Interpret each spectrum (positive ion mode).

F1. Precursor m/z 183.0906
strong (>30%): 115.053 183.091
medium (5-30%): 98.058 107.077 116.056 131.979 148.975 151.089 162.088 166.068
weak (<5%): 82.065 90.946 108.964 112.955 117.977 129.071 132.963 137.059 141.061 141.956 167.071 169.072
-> Likely Harman, Cc1nccc2c1[nH]c1ccccc12 or a close isomer (C12H10N2, [M+H]+). It comes off at 762 s.

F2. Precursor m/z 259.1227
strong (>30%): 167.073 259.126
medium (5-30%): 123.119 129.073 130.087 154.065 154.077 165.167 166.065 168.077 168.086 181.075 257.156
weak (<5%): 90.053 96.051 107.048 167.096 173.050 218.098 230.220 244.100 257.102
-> Ion C18H15N2+, likely [M+H]+ of C18H14N2; structure open. It comes off at 735 s.
Peak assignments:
  154.065: C11H8N+
  166.065: C12H8N+ (C6H7N lost)
  167.073: C12H9N+•
  259.126: C18H15N2+ (precursor)

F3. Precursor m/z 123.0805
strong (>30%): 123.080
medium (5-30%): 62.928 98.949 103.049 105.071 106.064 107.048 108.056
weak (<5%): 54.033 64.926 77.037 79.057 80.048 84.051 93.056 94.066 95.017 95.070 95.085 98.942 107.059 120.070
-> Ion formula probably C8H11O+. It comes off at 791 s.

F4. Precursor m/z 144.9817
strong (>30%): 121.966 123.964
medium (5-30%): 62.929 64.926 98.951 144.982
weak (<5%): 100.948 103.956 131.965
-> Reads as inorganic or metal-containing ion. It comes off at 789 s.

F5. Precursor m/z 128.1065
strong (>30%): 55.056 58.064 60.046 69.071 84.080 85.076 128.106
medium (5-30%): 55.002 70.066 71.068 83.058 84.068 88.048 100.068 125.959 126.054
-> Ion formula C7H14NO+; adduct and structure open. A better scan would help confirm this. It comes off at 752 s.

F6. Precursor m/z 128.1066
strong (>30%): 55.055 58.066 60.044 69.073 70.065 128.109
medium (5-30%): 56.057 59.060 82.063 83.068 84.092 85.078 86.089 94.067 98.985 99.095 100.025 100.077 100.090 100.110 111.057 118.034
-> Ion formula C7H14NO+; adduct and structure open. A better scan would help confirm this. It comes off at 775 s.
Possible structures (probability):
  N-Cyclohexylformamide, O=CNC1CCCCC1 as [M+H]+ 0.05
  2-Aminoheptanoic acid, CCCCCC(N)C(=O)O as [M+H-H2O]+ 0.04
  Cyclohexanecarboxamide, NC(=O)C1CCCCC1 as [M+H]+ 0.03
  none of these 0.88
Peak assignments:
  55.055: C4H7+ (C3H7NO lost)
  58.066: C3H8N+ (C4H6O lost)
  60.044: C2H6NO+ (C5H8 lost)
  70.065: C4H8N+ (C3H6O lost)

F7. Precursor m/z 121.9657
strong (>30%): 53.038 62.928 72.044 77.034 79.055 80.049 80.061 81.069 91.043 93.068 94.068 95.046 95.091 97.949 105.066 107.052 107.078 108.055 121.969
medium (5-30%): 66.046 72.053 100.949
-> No confident formula. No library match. It comes off at 792 s.

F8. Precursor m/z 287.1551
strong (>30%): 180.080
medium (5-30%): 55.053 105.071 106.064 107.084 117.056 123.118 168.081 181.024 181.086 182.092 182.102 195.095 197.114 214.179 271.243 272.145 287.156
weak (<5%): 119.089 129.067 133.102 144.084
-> Ion C20H19N2+, likely [M+H]+ of C20H18N2; structure open. A better scan would help confirm this. It comes off at 767 s.
Peak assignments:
  133.102: C10H13+
  168.081: C12H10N+
  180.080: C13H10N+
  287.156: C20H19N2+ (precursor)

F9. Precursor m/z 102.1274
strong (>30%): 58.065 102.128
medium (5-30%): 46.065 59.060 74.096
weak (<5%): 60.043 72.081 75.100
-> [M+H]+ of C6H15N, probably Triethylamine, CCN(CC)CC. Class: Organonitrogen compounds. It comes off at 759 s.
Possible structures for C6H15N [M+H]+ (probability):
  Triethylamine, CCN(CC)CC 0.82
  none of these 0.18
Peak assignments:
  46.065: C2H8N+ (C4H8 lost)
  58.065: C3H8N+ (C3H8 lost)
  72.081: C4H10N+ (C2H6 lost)
  74.096: C4H12N+ (C2H4 lost)
  102.128: C6H16N+ (precursor)

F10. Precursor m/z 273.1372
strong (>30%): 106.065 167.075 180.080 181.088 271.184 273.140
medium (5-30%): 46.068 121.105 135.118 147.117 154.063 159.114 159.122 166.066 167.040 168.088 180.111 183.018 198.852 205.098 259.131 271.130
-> Ion formula probably C19H17N2+. A better scan would help confirm this. It comes off at 787 s.

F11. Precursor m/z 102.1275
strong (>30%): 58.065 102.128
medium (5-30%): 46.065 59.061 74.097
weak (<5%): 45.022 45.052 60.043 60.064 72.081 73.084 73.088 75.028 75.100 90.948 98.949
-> Tentatively Triethylamine, CCN(CC)CC (C6H15N, [M+H]+). Class: Organonitrogen compounds. A better scan would help confirm this. It comes off at 797 s.
Possible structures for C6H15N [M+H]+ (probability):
  Triethylamine, CCN(CC)CC 0.56
  hexylamine, CCCCCCN 0.03
  none of these 0.41
Peak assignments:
  46.065: C2H8N+ (C4H8 lost)
  58.065: C3H8N+ (C3H8 lost)
  72.081: C4H10N+ (C2H6 lost)
  74.097: C4H12N+ (C2H4 lost)
  102.128: C6H16N+ (precursor)

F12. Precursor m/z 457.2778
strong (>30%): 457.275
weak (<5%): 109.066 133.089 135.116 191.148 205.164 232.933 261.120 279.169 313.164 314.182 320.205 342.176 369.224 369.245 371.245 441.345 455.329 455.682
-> Ion formula probably C22H42NaO8+. A better scan would help confirm this. It comes off at 752 s.

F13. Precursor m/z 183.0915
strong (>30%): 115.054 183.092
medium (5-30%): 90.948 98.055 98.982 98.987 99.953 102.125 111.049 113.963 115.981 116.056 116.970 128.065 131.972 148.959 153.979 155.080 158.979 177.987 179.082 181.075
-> Ion formula probably C12H11N2+. It comes off at 786 s.

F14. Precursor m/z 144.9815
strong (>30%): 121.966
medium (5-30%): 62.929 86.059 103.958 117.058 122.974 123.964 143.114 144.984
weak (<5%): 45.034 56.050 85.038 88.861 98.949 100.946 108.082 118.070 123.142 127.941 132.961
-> Reads as inorganic or metal-containing ion. It comes off at 754 s.

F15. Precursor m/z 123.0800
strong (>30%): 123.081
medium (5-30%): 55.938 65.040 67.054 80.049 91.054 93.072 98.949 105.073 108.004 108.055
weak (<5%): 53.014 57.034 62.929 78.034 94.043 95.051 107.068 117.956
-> Ion C8H11O+, likely [M+H]+ of C8H10O; structure open. It comes off at 766 s.

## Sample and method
Organism: Dictyotales
Instrument: UHPLC-ESI-MS qTof
Preparation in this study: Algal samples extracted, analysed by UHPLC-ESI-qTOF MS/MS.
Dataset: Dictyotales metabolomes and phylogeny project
